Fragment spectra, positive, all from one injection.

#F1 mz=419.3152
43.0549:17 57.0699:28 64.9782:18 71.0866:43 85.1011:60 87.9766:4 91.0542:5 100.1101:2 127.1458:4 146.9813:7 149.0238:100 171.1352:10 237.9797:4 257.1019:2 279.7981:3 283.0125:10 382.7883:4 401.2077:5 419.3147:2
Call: Tentative composition C26H43O4+. The call may need more than this one scan. Confidence 0.72.
Peak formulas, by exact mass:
  m/z 43.0549 C3H7+
  m/z 57.0699 C4H9+
  m/z 85.1011 C6H13+
  m/z 91.0542 C7H7+
  m/z 149.0238 C8H5O3+
  m/z 419.3147 C26H43O4+ (precursor)

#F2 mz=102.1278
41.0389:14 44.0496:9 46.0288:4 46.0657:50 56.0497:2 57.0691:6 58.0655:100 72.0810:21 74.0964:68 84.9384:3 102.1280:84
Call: [M+H]+ of C6H15N, probably Triethylamine, CCN(CC)CC. Class: Organonitrogen compounds. Confidence 0.80.
Peak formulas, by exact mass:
  m/z 41.0389 C3H5+ loss of C3H11N
  m/z 44.0496 C2H6N+ loss of C4H10
  m/z 46.0657 C2H8N+ loss of C4H8
  m/z 57.0691 C4H9+ loss of C2H7N
  m/z 58.0655 C3H8N+ loss of C3H8
  m/z 72.0810 C4H10N+ loss of C2H6
  m/z 74.0964 C4H12N+ loss of C2H4
  m/z 102.1280 C6H16N+ (precursor)
Possible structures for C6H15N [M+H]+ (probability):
  Triethylamine, CCN(CC)CC 80%
  not listed 20%

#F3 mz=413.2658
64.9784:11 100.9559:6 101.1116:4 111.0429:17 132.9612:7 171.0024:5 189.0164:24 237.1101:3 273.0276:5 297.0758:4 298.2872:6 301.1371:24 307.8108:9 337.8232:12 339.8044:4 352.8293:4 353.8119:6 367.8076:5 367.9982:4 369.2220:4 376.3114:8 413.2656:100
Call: [M+Na]+ of C24H38O4; a weak lead is Diisooctyl phthalate, CC(C)CCCCCOC(=O)c1ccccc1C(=O)OCCCCCC(C)C or something close to it.

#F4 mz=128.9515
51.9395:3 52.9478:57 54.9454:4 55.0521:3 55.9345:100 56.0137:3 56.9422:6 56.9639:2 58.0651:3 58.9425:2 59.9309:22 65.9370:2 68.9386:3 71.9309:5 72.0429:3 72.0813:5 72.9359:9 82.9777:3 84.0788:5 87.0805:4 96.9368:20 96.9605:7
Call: Reads as inorganic or metal-containing ion. Confidence 0.80.

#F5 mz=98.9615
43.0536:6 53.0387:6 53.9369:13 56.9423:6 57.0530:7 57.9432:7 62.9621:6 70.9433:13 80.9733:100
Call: Reads as inorganic or metal-containing ion. Confidence 0.80.

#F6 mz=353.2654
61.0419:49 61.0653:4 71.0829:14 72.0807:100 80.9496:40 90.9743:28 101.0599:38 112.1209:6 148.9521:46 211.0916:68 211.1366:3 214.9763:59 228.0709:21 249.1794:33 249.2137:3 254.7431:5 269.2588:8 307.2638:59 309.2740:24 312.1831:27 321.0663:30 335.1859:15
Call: Neutral losses: CO2 to 309.2740. By mass alone: 101.0599 C5H9O2+, 72.0807 C4H10N+.

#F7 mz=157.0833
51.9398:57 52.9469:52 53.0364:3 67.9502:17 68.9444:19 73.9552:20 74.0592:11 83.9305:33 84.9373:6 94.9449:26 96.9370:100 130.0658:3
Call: Reads as inorganic or metal-containing ion. Confidence 0.80.

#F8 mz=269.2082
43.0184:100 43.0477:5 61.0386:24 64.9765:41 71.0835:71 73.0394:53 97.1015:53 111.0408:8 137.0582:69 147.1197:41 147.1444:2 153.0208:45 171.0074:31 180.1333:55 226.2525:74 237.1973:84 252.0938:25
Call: By mass alone: 43.0184 C2H3O+.

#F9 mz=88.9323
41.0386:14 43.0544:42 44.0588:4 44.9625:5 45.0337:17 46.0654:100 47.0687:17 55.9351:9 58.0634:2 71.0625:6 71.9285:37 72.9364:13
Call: Likely iron adduct ion: FeHO2+. Confidence 0.97.

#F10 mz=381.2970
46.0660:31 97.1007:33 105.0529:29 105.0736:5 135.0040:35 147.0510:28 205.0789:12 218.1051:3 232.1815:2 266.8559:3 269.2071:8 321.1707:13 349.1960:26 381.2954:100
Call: By mass alone: 97.1007 C7H13+, 46.0660 C2H8N+.

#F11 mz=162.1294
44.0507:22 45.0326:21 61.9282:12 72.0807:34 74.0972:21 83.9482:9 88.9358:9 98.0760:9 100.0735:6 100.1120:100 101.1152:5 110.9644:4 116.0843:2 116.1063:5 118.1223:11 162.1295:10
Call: By mass alone: 100.1120 C6H14N+, 72.0807 C4H10N+.

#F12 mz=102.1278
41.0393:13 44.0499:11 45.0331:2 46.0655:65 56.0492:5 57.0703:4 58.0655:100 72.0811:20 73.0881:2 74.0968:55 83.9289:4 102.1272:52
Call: [M+H]+ of C6H15N, probably Triethylamine, CCN(CC)CC. Class: Organonitrogen compounds. Confidence 0.80.
Peak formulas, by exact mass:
  m/z 41.0393 C3H5+ loss of C3H11N
  m/z 44.0499 C2H6N+ loss of C4H10
  m/z 46.0655 C2H8N+ loss of C4H8
  m/z 57.0703 C4H9+ loss of C2H7N
  m/z 58.0655 C3H8N+ loss of C3H8
  m/z 72.0811 C4H10N+ loss of C2H6
  m/z 74.0968 C4H12N+ loss of C2H4
  m/z 102.1272 C6H16N+ (precursor)
Possible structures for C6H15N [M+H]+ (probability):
  Triethylamine, CCN(CC)CC 80%
  not listed 20%

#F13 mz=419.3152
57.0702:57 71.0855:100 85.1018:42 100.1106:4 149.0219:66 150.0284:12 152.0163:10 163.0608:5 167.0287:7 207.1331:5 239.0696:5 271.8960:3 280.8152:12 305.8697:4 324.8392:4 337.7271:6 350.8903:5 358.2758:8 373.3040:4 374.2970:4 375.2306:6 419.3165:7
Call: Tentative composition C26H43O4+. The call may need more than this one scan. Confidence 0.75.
Peak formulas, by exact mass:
  m/z 57.0702 C4H9+
  m/z 71.0855 C5H11+
  m/z 85.1018 C6H13+
  m/z 149.0219 C8H5O3+
  m/z 419.3165 C26H43O4+ (precursor)

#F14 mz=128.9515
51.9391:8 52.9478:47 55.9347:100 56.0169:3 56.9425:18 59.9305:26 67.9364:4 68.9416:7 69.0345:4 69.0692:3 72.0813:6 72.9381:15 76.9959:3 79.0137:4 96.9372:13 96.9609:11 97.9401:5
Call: Reads as inorganic or metal-containing ion. Confidence 0.80.

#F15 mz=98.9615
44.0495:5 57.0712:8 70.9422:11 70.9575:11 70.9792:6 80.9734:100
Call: Reads as inorganic or metal-containing ion. Confidence 0.80.

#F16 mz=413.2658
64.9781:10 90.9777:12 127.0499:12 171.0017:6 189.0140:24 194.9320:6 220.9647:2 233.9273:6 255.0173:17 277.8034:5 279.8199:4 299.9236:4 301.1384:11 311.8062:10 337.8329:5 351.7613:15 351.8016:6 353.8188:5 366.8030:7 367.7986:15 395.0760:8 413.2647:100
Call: Ion C24H38NaO4+, likely [M+Na]+ of C24H38O4; structure open.

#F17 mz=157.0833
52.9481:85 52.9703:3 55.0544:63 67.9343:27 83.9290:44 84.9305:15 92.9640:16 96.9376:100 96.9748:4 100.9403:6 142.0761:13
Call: Reads as inorganic or metal-containing ion. Confidence 0.80.

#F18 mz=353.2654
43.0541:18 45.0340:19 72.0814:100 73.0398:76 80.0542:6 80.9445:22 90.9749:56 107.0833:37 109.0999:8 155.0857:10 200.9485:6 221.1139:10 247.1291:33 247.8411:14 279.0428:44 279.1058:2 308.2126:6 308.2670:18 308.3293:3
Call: By mass alone: 73.0398 C2H5N2O+, 72.0814 C4H10N+, 45.0340 C2H5O+, 43.0541 C3H7+.

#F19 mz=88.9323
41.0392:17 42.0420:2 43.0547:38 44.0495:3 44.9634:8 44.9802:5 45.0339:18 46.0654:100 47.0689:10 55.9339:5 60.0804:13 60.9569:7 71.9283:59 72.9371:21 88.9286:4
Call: Likely iron adduct ion: FeHO2+. Confidence 0.97.

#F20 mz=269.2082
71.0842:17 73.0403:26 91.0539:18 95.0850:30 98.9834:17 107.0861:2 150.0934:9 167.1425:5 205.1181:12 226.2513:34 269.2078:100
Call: Unassigned.

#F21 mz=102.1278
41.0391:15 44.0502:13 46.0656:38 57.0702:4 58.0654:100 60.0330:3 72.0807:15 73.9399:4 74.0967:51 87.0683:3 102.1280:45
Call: [M+H]+ of C6H15N, probably Triethylamine, CCN(CC)CC. Class: Organonitrogen compounds. Confidence 0.80.
Peak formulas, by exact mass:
  m/z 41.0391 C3H5+ loss of C3H11N
  m/z 44.0502 C2H6N+ loss of C4H10
  m/z 46.0656 C2H8N+ loss of C4H8
  m/z 57.0702 C4H9+ loss of C2H7N
  m/z 58.0654 C3H8N+ loss of C3H8
  m/z 72.0807 C4H10N+ loss of C2H6
  m/z 74.0967 C4H12N+ loss of C2H4
  m/z 102.1280 C6H16N+ (precursor)
Possible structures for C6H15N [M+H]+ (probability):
  Triethylamine, CCN(CC)CC 80%
  not listed 20%

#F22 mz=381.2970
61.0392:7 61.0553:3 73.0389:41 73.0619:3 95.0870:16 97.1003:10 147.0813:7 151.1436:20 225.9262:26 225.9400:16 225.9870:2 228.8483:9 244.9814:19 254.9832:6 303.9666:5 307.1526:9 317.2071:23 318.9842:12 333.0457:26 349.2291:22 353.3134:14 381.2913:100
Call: By mass alone: 97.1003 C7H13+, 73.0389 C2H5N2O+.

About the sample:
Species: Homo sapiens
MS platform: 6545 Q-TOF LC/MS
Study: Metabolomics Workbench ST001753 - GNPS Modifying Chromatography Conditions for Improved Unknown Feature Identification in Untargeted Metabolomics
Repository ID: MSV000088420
